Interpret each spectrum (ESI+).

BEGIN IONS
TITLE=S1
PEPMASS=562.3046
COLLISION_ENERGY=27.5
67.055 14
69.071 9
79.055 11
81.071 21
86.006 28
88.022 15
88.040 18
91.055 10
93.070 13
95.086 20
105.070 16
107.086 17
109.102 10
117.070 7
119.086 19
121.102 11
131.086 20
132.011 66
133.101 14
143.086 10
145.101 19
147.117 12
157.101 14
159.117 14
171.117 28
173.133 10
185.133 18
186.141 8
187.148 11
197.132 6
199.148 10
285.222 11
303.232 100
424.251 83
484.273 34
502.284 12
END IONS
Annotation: Likely formula C27H47NO9S ([M+H]+, ion C27H48NO9S+). (p = 0.88).
Peaks:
  m/z 67.055 C5H7+
  m/z 69.071 C5H9+
  m/z 79.055 C6H7+
  m/z 81.071 C6H9+
  m/z 86.006 C3H4NS+
  m/z 88.022 C3H6NS+
  m/z 88.040 C3H6NO2+
  m/z 91.055 C7H7+
  m/z 93.070 C7H9+
  m/z 95.086 C7H11+
  m/z 105.070 C8H9+
  m/z 107.086 C8H11+
  m/z 109.102 C8H13+
  m/z 117.070 C9H9+
  m/z 119.086 C9H11+
  m/z 121.102 C9H13+
  m/z 131.086 C10H11+
  m/z 132.011 C4H6NO2S+
  m/z 133.101 C10H13+
  m/z 143.086 C11H11+
  m/z 145.101 C11H13+
  m/z 147.117 C11H15+
  m/z 157.101 C12H13+
  m/z 159.117 C12H15+
  m/z 171.117 C13H15+
  m/z 173.133 C13H17+
  m/z 185.133 C14H17+
  m/z 187.148 C14H19+
  m/z 197.132 C15H17+
  m/z 199.148 C15H19+
  m/z 285.222 C20H29O+
  m/z 303.232 C20H31O2+
  m/z 424.251 C23H38NO4S+
  m/z 484.273 C25H42NO6S+ (loss of C2H6O3)
  m/z 502.284 C25H44NO7S+ (loss of C2H4O2)

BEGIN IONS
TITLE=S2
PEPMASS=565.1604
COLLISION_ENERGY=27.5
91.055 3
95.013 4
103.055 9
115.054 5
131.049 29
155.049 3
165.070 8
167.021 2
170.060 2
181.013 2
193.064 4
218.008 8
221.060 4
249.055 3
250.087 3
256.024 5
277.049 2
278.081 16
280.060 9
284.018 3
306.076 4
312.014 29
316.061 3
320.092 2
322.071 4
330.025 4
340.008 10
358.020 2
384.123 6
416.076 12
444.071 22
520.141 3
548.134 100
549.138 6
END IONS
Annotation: Mass differences fit NH3 to 548.134. Formula candidates: C32H25N2O8+ (96% of fragment height). If C32H25N2O8+: assigned ions: 548.134 C32H22NO8+, 444.071 C24H14NO8+, 416.076 C23H14NO7+, 384.123 C24H18NO4+, 280.060 C16H10NO4+, 278.081 C17H12NO3+, 221.060 C15H9O2+, 165.070 C13H9+, 131.049 C9H7O+, 115.054 C9H7+, 103.055 C8H7+. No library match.

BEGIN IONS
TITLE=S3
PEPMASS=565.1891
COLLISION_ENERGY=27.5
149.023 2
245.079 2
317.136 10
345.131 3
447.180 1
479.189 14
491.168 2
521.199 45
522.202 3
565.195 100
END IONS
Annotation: Mass differences fit CO2 to 521.199, C3H2O3 to 479.189. Formula: undetermined. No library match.

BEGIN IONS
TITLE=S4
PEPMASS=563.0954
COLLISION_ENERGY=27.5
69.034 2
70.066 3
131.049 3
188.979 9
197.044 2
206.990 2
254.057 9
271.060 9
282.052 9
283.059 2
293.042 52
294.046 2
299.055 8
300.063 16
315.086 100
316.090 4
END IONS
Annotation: Formula candidates: C30H20NaO10+ (90% of fragment height); C26H24ClO12+ (90% of fragment height). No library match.

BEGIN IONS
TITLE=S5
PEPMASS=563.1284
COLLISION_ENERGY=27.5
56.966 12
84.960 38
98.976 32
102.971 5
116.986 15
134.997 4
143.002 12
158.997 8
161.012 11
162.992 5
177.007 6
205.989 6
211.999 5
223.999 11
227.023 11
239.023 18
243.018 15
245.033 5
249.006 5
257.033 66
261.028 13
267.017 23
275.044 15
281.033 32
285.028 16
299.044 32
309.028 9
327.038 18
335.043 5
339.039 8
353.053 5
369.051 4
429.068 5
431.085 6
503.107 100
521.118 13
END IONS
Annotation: Mass differences fit C2H2O to 521.118, C2H4O2 to 503.107, C12H20O10 to 239.023. Formula: undetermined. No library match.

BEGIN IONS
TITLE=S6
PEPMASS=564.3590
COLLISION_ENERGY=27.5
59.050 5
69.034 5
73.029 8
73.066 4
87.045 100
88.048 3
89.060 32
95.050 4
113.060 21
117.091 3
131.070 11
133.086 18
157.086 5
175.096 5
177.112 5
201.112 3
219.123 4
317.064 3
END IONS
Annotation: Likely dodecaethylene glycol, OCCOCCOCCOCCOCCOCCOCCOCCOCCOCCOCCOCCO (C24H50O13, [M+NH4]+). (p = 0.86).
Peaks:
  m/z 59.050 C3H7O+
  m/z 69.034 C4H5O+
  m/z 73.029 C3H5O2+
  m/z 73.066 C4H9O+
  m/z 87.045 C4H7O2+
  m/z 89.060 C4H9O2+ from *CCOCCO
  m/z 95.050 C6H7O+
  m/z 113.060 C6H9O2+
  m/z 131.070 C6H11O3+
  m/z 133.086 C6H13O3+ from *CCOCCOCCO
  m/z 157.086 C8H13O3+
  m/z 175.096 C8H15O4+
  m/z 177.112 C8H17O4+ from *CCOCCOCCOCCO
Ranked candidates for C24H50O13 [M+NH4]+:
  0.86 dodecaethylene glycol, OCCOCCOCCOCCOCCOCCOCCOCCOCCOCCOCCOCCO
  0.14 something else

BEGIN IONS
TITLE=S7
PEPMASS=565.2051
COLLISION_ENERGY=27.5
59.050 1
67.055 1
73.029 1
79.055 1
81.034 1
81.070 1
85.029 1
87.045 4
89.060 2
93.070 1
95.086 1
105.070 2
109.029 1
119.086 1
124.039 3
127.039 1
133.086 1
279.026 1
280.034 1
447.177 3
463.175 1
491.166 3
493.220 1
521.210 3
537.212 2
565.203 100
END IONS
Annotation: Low-mass fragments fit 133.086 C6H13O3+, 127.039 C6H7O3+, 124.039 C6H6NO2+, 119.086 C9H11+, 105.070 C8H9+, 95.086 C7H11+, 93.070 C7H9+, 89.060 C4H9O2+, 87.045 C4H7O2+, 85.029 C4H5O2+, 81.070 C6H9+, 81.034 C5H5O+, 79.055 C6H7+, 73.029 C3H5O2+. Possible markers: 133.086 (polyethylene glycol unit), 89.060 (polyethylene glycol unit). Formula: undetermined. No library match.

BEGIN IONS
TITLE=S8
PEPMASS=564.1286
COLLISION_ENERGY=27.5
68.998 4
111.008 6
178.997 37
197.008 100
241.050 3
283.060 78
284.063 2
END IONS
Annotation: Formula candidates: C32H22NO9+ (94% of fragment height). Top candidate: [M+H]+ of C32H21NO9. If C32H22NO9+: fragment formulas: 283.060 C16H11O5+, 197.008 C8H5O6+, 111.008 C5H3O3+, 68.998 C3HO2+. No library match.

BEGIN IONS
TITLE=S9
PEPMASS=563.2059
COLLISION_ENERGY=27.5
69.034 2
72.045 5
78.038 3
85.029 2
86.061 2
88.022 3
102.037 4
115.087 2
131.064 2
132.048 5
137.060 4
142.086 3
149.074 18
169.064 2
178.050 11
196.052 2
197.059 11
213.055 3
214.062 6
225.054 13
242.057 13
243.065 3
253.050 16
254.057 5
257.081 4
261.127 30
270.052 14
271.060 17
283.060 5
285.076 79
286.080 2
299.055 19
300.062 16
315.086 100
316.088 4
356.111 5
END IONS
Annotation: Formula candidates: C27H35N2O9S+ (97% of fragment height). Top candidate: [M+H]+ of C27H34N2O9S. If C27H35N2O9S+: peaks explained: 261.127 C11H21N2O3S+, 178.050 C9H8NO3+, 149.074 C5H13N2OS+, 132.048 C5H10NOS+, 102.037 C4H8NS+, 72.045 C3H6NO+. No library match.

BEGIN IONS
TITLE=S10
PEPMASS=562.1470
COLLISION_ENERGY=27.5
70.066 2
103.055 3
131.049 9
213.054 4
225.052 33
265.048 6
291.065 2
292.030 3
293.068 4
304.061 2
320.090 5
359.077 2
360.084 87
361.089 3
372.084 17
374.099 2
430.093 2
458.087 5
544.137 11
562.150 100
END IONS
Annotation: Mass differences fit H2O to 544.137. Formula candidates: C31H25NNaO8+ (94% of fragment height). Top candidate: [M+Na]+ of C31H25NO8. If C31H25NNaO8+: fragments: 544.137 C31H23NNaO7+, 458.087 C25H16NO8+, 372.084 C20H15NNaO5+, 360.084 C19H15NNaO5+, 320.090 C17H15NNaO4+, 265.048 C14H10NaO4+, 225.052 C12H10NaO3+, 213.054 C13H9O3+, 131.049 C9H7O+. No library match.

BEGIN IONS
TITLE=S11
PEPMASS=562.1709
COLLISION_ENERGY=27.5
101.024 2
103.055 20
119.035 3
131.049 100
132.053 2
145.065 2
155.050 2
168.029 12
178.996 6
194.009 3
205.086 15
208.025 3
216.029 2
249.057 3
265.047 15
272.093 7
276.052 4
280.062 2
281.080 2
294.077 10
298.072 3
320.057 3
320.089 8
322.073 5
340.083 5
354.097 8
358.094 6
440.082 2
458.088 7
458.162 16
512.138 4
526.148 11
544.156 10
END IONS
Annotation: Tentative composition C30H28NO10+. (p = 0.58).
Peaks:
  m/z 103.055 C8H7+
  m/z 131.049 C9H7O+
  m/z 168.029 C7H6NO4+
  m/z 205.086 C12H13O3+
  m/z 272.093 C15H14NO4+
  m/z 294.077 C17H12NO4+
  m/z 340.083 C18H14NO6+
  m/z 354.097 C19H16NO6+
  m/z 358.094 C18H16NO7+
  m/z 458.088 C25H16NO8+
  m/z 458.162 C27H24NO6+

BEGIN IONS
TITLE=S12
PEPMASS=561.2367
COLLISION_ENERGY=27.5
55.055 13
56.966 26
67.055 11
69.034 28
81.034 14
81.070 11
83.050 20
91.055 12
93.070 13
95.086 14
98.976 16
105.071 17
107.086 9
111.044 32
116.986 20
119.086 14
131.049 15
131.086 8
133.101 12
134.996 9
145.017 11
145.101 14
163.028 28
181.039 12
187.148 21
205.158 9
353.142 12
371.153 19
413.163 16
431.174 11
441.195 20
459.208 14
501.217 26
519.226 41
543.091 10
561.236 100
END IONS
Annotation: Mass differences fit C2H2O to 519.226, C2H4O2 to 501.217. Low-mass fragments fit 145.101 C11H13+, 133.101 C10H13+, 131.086 C10H11+, 119.086 C9H11+, 111.044 C6H7O2+, 107.086 C8H11+, 95.086 C7H11+, 93.070 C7H9+, 91.055 C7H7+, 83.050 C5H7O+, 81.070 C6H9+, 81.034 C5H5O+. Possible markers: 91.055 (benzyl or tropylium). Formula: undetermined. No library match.

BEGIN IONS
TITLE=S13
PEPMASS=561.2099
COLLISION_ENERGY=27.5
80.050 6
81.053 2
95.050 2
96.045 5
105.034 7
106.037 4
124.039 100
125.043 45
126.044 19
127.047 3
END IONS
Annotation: Low-mass fragments fit 124.039 C6H6NO2+, 80.050 C5H6N+. Formula: undetermined. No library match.

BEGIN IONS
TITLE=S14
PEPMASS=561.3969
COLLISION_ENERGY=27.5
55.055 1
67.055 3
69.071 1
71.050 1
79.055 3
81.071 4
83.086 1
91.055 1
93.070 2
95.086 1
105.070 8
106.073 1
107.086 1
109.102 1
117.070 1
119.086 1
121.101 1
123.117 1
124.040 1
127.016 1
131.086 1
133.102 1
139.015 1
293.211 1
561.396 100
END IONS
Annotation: Low-mass fragments fit 133.102 C10H13+, 131.086 C10H11+, 124.040 C6H6NO2+, 123.117 C9H15+, 121.101 C9H13+, 119.086 C9H11+, 117.070 C9H9+, 109.102 C8H13+, 107.086 C8H11+, 105.070 C8H9+, 95.086 C7H11+, 93.070 C7H9+, 91.055 C7H7+, 83.086 C6H11+, 79.055 C6H7+, 71.050 C4H7O+, 69.071 C5H9+. Possible markers: 91.055 (benzyl or tropylium). Formula: undetermined. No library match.

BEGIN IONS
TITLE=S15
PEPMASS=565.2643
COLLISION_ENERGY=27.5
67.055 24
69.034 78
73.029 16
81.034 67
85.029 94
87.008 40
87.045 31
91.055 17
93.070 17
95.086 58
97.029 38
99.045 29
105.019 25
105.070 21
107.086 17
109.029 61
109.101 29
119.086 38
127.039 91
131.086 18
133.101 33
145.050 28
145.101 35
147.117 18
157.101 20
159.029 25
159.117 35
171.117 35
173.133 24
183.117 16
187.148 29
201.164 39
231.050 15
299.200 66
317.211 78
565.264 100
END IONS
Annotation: Likely formula C29H40O11 ([M+H]+, ion C29H41O11+). (p = 0.84).
Peaks:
  m/z 67.055 C5H7+
  m/z 69.034 C4H5O+
  m/z 73.029 C3H5O2+
  m/z 81.034 C5H5O+
  m/z 85.029 C4H5O2+
  m/z 87.008 C3H3O3+
  m/z 87.045 C4H7O2+
  m/z 91.055 C7H7+
  m/z 93.070 C7H9+
  m/z 95.086 C7H11+
  m/z 97.029 C5H5O2+
  m/z 99.045 C5H7O2+
  m/z 105.019 C3H5O4+
  m/z 105.070 C8H9+
  m/z 107.086 C8H11+
  m/z 109.029 C6H5O2+
  m/z 109.101 C8H13+
  m/z 119.086 C9H11+
  m/z 127.039 C6H7O3+
  m/z 131.086 C10H11+
  m/z 133.101 C10H13+
  m/z 145.050 C6H9O4+
  m/z 145.101 C11H13+
  m/z 147.117 C11H15+
  m/z 157.101 C12H13+
  m/z 159.029 C6H7O5+
  m/z 159.117 C12H15+
  m/z 171.117 C13H15+
  m/z 173.133 C13H17+
  m/z 183.117 C14H15+
  m/z 187.148 C14H19+
  m/z 201.164 C15H21+
  m/z 231.050 C9H11O7+
  m/z 299.200 C20H27O2+
  m/z 317.211 C20H29O3+
  m/z 565.264 C29H41O11+ precursor

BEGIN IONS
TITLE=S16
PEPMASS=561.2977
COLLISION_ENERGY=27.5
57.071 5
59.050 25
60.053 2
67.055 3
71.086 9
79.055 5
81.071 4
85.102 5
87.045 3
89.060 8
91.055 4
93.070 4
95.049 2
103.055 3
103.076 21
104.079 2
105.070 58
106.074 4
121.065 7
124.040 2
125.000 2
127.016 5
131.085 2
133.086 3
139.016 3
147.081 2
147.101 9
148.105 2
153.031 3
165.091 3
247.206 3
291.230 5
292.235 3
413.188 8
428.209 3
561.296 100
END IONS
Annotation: Low-mass fragments fit 121.065 C8H9O+, 105.070 C8H9+, 103.076 C5H11O2+, 103.055 C8H7+, 93.070 C7H9+, 91.055 C7H7+, 89.060 C4H9O2+, 87.045 C4H7O2+, 85.102 C6H13+, 81.071 C6H9+, 79.055 C6H7+. Formula: undetermined. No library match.

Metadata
Organism listed for the study: Scutellaria barbata
MS platform: Q Exactive
Project: Reference metabolome of Scutellaria barbata, several tissues, redundant spectra removed
